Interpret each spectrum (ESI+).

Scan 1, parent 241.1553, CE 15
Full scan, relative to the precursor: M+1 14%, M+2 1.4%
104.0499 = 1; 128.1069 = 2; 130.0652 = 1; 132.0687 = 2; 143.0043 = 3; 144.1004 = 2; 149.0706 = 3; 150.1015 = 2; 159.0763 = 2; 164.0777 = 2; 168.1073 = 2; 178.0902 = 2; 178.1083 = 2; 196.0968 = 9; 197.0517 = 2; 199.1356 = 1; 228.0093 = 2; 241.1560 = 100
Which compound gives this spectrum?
Ion formula probably C12H21N2O3+. This scan alone may not settle the call. Eluted at 83 s.

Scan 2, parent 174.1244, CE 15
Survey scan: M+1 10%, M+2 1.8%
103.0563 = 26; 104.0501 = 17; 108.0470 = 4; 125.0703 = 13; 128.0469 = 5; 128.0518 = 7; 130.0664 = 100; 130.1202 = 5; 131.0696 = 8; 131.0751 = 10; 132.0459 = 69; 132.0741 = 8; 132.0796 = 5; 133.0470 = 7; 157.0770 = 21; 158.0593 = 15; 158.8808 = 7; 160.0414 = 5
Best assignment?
Unknown. Eluted at 88 s.

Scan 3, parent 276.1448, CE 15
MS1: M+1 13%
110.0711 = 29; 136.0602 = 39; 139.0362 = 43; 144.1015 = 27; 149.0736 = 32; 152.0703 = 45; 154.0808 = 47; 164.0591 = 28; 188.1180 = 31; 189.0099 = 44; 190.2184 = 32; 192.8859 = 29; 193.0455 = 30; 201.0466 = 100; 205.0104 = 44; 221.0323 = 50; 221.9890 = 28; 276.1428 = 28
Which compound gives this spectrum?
Losses from the precursor: C5H8O4 to 144.1015. Eluted at 88 s.

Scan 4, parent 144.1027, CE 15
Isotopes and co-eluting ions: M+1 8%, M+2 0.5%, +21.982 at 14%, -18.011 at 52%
100.0517 = 11; 102.0554 = 5 [C4H8NO2+ (loss of C3H6)]; 144.0994 = 46; 144.1038 = 100
Which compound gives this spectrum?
Composition C7H14NO2+; not identified further. This scan alone may not settle the call. Estimated probability 0.94. Eluted at 93 s.

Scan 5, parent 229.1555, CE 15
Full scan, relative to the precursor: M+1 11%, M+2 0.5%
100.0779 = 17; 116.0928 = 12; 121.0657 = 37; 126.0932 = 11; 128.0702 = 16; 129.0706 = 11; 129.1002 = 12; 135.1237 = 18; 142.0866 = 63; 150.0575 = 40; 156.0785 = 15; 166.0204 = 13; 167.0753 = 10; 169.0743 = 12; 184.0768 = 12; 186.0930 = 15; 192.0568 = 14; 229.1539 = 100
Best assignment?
Ion formula probably C11H21N2O3+. This scan alone may not settle the call. Eluted at 95 s.

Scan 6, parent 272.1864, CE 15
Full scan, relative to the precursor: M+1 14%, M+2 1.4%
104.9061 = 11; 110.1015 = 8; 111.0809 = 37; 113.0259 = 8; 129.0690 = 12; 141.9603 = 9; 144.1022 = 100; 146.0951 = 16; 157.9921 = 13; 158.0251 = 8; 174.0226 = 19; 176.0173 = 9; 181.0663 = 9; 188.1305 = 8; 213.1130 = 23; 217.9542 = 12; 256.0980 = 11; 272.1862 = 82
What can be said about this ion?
Formula candidates: C14H26NO4+ (score 0.37, explains 42%). Losses from the precursor: C3H9N to 213.1130. Eluted at 187 s.

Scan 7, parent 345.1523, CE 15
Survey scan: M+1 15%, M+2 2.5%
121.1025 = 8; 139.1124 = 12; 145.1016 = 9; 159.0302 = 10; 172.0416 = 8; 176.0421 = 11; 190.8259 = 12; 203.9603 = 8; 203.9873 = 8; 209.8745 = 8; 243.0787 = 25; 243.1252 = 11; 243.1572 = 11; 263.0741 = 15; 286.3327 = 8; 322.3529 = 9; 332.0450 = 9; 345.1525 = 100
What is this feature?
By mass alone: 145.1016 C11H13+, 121.1025 C9H13+. Eluted at 199 s.

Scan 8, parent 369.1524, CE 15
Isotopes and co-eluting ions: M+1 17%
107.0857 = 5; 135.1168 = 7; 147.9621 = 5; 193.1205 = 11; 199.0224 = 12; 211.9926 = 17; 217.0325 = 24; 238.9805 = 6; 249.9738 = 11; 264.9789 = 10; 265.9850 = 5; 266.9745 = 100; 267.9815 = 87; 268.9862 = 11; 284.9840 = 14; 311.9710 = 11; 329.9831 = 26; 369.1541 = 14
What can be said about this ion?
Ion formula probably C16H26NaO8+. This scan alone may not settle the call. Some main peaks are unassigned, so the spectrum may be mixed. Eluted at 228 s.

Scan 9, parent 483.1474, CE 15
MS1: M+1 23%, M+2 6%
136.9904 = 9; 155.0208 = 8; 160.0011 = 8; 175.0390 = 7 [C10H7O3+]; 194.1020 = 9; 213.0885 = 24 [C12H14NaO2+]; 221.0798 = 12; 235.0745 = 16; 301.0054 = 10; 307.1141 = 17 [C14H20NaO6+ (loss of C6H8O6)]; 373.1276 = 15 [C18H22NaO7+ (loss of C2H6O5)]; 403.1363 = 27 [C19H24NaO8+ (loss of CH4O4)]; 404.1389 = 11; 405.1400 = 14; 419.0044 = 7; 465.1354 = 24 [C20H26NaO11+ (loss of H2O)]; 466.1409 = 11; 483.1478 = 100 [precursor]
Best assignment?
Ion formula probably C20H28NaO12+. This scan alone may not settle the call. Estimated probability 0.75. Eluted at 232 s.

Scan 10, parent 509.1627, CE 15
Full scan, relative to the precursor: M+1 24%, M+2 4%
333.1311 = 100 [C16H22NaO6+ (loss of C6H8O6)]; 334.1342 = 21; 509.1614 = 6 [precursor]
Best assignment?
Ion formula probably C22H30NaO12+. Estimated probability 0.85. Eluted at 257 s.

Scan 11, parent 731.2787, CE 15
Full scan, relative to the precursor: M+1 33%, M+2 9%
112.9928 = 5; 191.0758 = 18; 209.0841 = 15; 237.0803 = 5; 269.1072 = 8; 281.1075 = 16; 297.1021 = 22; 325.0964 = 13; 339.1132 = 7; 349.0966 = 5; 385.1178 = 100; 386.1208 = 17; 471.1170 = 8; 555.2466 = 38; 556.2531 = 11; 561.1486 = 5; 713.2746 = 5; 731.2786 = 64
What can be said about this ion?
Formula candidates: C30H53O16P2+ (score 0.45, explains 100%). Losses from the precursor: C6H8O6 to 555.2466. Eluted at 265 s.

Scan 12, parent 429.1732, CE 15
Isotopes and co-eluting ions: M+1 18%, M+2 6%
232.1059 = 3; 253.1405 = 100 [C12H22NaO4+ (loss of C6H8O6)]; 254.1426 = 9; 254.1484 = 5
What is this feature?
Composition C18H30NaO10+; not identified further. This scan alone may not settle the call. Estimated probability 0.96. Eluted at 268 s.

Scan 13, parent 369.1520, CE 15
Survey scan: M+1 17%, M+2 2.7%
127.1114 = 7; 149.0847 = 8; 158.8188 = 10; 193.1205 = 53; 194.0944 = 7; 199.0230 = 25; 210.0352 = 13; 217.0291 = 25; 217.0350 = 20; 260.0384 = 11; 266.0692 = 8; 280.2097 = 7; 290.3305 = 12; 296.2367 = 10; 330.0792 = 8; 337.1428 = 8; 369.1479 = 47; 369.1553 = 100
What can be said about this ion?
Ion formula probably C16H26NaO8+. Eluted at 281 s.

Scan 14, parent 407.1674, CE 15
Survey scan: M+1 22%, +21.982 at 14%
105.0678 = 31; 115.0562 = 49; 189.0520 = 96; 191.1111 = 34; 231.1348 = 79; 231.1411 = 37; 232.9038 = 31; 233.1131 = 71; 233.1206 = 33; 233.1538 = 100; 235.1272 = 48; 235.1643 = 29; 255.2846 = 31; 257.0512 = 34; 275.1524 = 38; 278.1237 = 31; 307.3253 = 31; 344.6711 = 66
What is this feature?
Losses from the precursor: C5H7NO3 to 278.1237, C6H8O6 to 231.1348. Eluted at 325 s.

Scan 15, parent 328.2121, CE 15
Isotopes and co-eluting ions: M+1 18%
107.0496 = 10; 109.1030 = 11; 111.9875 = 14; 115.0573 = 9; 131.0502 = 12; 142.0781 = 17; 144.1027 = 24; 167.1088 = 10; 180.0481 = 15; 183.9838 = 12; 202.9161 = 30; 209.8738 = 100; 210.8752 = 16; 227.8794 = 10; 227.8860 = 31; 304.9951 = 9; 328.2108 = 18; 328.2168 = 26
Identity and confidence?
Ion formula probably C17H30NO5+. Another ion of the same compound would help confirm this. Some main peaks are unassigned, so the spectrum may be mixed. Eluted at 330 s.

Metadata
Mass spectrometer: Waters SYNAPT G2-S
